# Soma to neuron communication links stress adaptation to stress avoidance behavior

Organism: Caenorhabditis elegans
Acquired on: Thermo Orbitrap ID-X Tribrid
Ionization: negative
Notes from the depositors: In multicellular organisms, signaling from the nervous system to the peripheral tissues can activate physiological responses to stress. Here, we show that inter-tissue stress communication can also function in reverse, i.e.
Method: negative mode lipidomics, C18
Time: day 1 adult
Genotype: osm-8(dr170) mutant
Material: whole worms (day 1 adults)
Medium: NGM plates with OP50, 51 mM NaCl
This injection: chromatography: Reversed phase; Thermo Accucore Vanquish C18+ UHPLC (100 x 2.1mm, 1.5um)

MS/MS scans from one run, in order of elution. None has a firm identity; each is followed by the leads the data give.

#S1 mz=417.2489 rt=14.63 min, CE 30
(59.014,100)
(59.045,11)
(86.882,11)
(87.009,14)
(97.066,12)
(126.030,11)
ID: Best ion formula, uncertain: C21H37O8-. (p = 0.82) The spectrum may be mixed.
Assigned peaks: 59.014: C2H3O2-; 87.009: C3H3O3-; 97.066: C6H9O-

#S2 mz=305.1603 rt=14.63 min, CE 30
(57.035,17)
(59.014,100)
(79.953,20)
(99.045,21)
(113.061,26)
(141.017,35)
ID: Best ion formula, uncertain: C14H25O7-. This scan alone may not settle the call. (p = 0.88) The spectrum may be mixed.
Assigned peaks: 57.035: C3H5O-; 59.014: C2H3O2-; 99.045: C5H7O2-; 113.061: C6H9O2- loss of C8H16O5

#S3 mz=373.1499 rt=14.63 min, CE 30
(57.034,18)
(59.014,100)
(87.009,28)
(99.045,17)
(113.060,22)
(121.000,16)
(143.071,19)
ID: Composition C17H25O9-; not identified further. This scan alone may not settle the call. (p = 0.94) The spectrum may be mixed.
Assigned peaks: 57.034: C3H5O-; 59.014: C2H3O2-; 87.009: C3H3O3-; 99.045: C5H7O2-; 113.060: C6H9O2-; 143.071: C7H11O3-

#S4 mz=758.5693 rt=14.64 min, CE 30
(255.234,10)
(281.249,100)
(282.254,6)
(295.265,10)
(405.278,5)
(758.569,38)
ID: C42H81NO8P-; most likely C42H82NO8P as [M-H]-. No structure assigned. (p = 0.96).
Assigned peaks: 281.249: C18H33O2-; 405.278: C21H42O5P-; 758.569: C42H81NO8P- precursor

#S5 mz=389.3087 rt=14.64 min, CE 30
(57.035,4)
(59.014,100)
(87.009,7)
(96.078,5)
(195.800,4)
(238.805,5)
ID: Candidate ion formulas, none certain: C22H45O3S-, score 0.56. If right, neutral C22H46O3S, [M-H]-. If C22H45O3S-: main product ions: 87.009 C3H3O3-, 59.014 C2H3O2-, 57.035 C3H5O-. The spectrum may be mixed.

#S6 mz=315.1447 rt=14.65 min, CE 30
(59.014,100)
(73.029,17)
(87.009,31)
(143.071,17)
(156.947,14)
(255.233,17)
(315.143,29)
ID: Composition C15H23O7-; not identified further. This scan alone may not settle the call. (p = 0.93).
Assigned peaks: 59.014: C2H3O2-; 73.029: C3H5O2-; 87.009: C3H3O3-; 143.071: C7H11O3- loss of C8H12O4; 315.143: C15H23O7- precursor

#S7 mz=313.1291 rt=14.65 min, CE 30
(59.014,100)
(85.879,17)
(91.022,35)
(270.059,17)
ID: Best ion formula, uncertain: C15H21O7-. This scan alone may not settle the call. (p = 0.71) The spectrum may be mixed.
Assigned peaks: 59.014: C2H3O2-

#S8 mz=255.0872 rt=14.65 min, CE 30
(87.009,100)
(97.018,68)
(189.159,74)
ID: Best ion formula, uncertain: C12H15O6-. The spectrum may be mixed.

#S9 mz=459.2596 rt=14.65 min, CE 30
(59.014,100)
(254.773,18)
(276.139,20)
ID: Composition C23H39O9-; not identified further. This scan alone may not settle the call. (p = 0.91) The spectrum may be mixed.
Assigned peaks: 59.014: C2H3O2-

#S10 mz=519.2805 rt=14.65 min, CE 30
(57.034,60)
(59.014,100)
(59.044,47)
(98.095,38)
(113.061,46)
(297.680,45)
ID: Best ion formula, uncertain: C25H43O11-. Another ion of the same compound would help confirm this. (p = 0.80).
Assigned peaks: 57.034: C3H5O-; 59.014: C2H3O2-; 113.061: C6H9O2-

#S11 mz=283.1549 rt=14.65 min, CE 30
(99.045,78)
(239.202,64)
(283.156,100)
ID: Best ion formula, uncertain: C15H23O5-. (p = 0.66) The spectrum may be mixed.
Assigned peaks: 99.045: C5H7O2- loss of C10H16O3; 283.156: C15H23O5- precursor

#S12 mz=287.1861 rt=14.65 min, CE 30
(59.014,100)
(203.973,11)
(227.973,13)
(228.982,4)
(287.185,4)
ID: Best ion formula, uncertain: C15H27O5-. Another ion of the same compound would help confirm this. (p = 0.88) The spectrum may be mixed.
Assigned peaks: 59.014: C2H3O2-; 287.185: C15H27O5- precursor

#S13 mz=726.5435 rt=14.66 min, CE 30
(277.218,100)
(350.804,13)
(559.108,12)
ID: Likely the lipid PE O-36:3 (C41H78NO7P, [M-H]-). (p = 0.72).
Assigned peaks: 277.218: C18H29O2-

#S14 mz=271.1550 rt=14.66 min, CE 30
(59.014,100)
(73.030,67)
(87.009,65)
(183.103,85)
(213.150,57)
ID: Best ion formula, uncertain: C14H23O5-. (p = 0.62) The spectrum may be mixed.
Assigned peaks: 59.014: C2H3O2-; 73.030: C3H5O2- loss of C11H18O3; 87.009: C3H3O3- loss of C11H20O2; 183.103: C10H15O3- loss of C4H8O2; 213.150: C12H21O3- loss of C2H2O2

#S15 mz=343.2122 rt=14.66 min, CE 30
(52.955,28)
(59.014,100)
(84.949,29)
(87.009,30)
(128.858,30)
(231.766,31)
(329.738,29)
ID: Best ion formula, uncertain: C18H31O6-. The spectrum may be mixed.

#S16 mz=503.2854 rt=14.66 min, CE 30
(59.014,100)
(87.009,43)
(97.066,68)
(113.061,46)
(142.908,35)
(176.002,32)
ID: Best ion formula, uncertain: C25H43O10-. Another ion of the same compound would help confirm this. (p = 0.55) The spectrum may be mixed.
Assigned peaks: 59.014: C2H3O2-; 87.009: C3H3O3-; 97.066: C6H9O-; 113.061: C6H9O2-

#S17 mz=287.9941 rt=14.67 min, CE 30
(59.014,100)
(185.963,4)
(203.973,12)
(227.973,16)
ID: Mass differences fit C2H4O2 to 227.973.

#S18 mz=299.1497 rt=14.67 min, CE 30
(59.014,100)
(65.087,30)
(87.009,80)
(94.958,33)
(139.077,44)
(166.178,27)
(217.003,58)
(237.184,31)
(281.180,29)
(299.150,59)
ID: Best ion formula, uncertain: C15H23O6-. This scan alone may not settle the call. (p = 0.89) The spectrum may be mixed.
Assigned peaks: 59.014: C2H3O2-; 87.009: C3H3O3-; 139.077: C8H11O2- loss of C7H12O4; 299.150: C15H23O6- precursor

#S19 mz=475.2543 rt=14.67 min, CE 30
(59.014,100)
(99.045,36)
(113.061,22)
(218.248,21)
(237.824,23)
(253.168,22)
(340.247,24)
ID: Best ion formula, uncertain: C23H39O10-. This scan alone may not settle the call. (p = 0.83).
Assigned peaks: 59.014: C2H3O2-; 99.045: C5H7O2-; 113.061: C6H9O2-

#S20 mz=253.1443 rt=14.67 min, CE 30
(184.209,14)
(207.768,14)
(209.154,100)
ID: C14H21O4-; most likely C14H22O4 as [M-H]-. No structure assigned. (p = 0.89) The spectrum may be mixed.
Assigned peaks: 209.154: C13H21O2- loss of CO2
Chance of each structure for C14H22O4 [M-H]-: C=C1C(=O)OC(CCCCCCCC)C1C(=O)O: 0.26; 4-methyl-2-octyl-5-oxo-2H-furan-3-carboxylic acid, CCCCCCCCC1OC(=O)C(C)=C1C(=O)O: 0.03; something else: 0.71

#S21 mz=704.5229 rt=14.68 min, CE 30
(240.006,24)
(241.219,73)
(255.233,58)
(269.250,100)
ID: Composition C38H75NO8P-; not identified further.

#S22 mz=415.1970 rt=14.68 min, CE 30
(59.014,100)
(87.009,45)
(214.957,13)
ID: Best ion formula, uncertain: C20H31O9-. (p = 0.57) The spectrum may be mixed.
Assigned peaks: 59.014: C2H3O2-; 87.009: C3H3O3-

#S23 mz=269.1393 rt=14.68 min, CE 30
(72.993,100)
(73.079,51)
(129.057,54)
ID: Best ion formula, uncertain: C14H21O5-. This scan alone may not settle the call. The spectrum may be mixed.

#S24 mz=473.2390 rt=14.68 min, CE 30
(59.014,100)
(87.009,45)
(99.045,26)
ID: Best ion formula, uncertain: C23H37O10-. (p = 0.64) The spectrum may be mixed.
Assigned peaks: 59.014: C2H3O2-; 87.009: C3H3O3-; 99.045: C5H7O2-

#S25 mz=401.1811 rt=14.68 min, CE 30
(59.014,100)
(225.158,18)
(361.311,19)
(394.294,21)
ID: Best ion formula, uncertain: C19H29O9-. (p = 0.87) The spectrum may be mixed.
Assigned peaks: 59.014: C2H3O2-

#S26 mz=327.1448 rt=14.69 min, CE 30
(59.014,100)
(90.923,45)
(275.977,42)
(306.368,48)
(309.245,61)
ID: Best ion formula, uncertain: C16H23O7-. This scan alone may not settle the call. The spectrum may be mixed.

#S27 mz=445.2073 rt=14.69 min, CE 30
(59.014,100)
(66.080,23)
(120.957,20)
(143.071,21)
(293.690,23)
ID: Composition C21H33O10-; not identified further. This scan alone may not settle the call. (p = 0.96) The spectrum may be mixed.
Assigned peaks: 59.014: C2H3O2-; 143.071: C7H11O3-

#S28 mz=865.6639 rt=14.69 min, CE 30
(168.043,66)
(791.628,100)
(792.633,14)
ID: Tentatively the lipid SM 39:0;O4 (C44H91N2O8P, [M+CH3COO]-). (p = 0.75).
Assigned peaks: 168.043: C4H11NO4P-; 791.628: C43H88N2O8P- loss of C3H6O2

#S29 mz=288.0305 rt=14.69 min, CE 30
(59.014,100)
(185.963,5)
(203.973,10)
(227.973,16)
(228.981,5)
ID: Candidate ion formulas, none certain: C11H12Cl2N3O2-, score 0.19. The spectrum may be mixed.

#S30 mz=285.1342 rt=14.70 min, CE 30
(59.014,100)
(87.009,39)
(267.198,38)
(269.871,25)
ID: Best ion formula, uncertain: C14H21O6-. (p = 0.88) The spectrum may be mixed.
Assigned peaks: 59.014: C2H3O2-; 87.009: C3H3O3- loss of C11H18O3

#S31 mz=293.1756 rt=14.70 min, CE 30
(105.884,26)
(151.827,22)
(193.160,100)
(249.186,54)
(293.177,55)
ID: C17H25O4-; most likely C17H26O4 as [M-H]-. No structure assigned. (p = 0.71).
Assigned peaks: 193.160: C13H21O- loss of C4H4O3; 249.186: C16H25O2- loss of CO2; 293.177: C17H25O4- precursor
Chance of each structure for C17H26O4 [M-H]-: CC(C(=O)O)C(=O)OC1(C(C)C)C2CC3CC(C2)CC1C3: 0.09; CC(C(=O)O)C(=O)OC1(C(C)C)CC2CC1C1CCCC21: 0.03; something else: 0.88

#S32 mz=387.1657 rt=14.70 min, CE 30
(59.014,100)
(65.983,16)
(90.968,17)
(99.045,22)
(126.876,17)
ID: Best ion formula, uncertain: C18H27O9-. (p = 0.84) The spectrum may be mixed.
Assigned peaks: 59.014: C2H3O2-; 99.045: C5H7O2-

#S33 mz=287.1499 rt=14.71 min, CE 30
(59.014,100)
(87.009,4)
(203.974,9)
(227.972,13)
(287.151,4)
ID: Best ion formula, uncertain: C14H23O6-. (p = 0.57) The spectrum may be mixed.
Assigned peaks: 59.014: C2H3O2-; 287.151: C14H23O6- precursor

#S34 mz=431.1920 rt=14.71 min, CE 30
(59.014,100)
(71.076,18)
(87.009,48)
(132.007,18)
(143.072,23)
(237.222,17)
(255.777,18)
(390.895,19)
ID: Best ion formula, uncertain: C20H31O10-. (p = 0.69) The spectrum may be mixed.
Assigned peaks: 59.014: C2H3O2-; 87.009: C3H3O3-; 143.072: C7H11O3-; 237.222: C16H29O- loss of C4H2O9
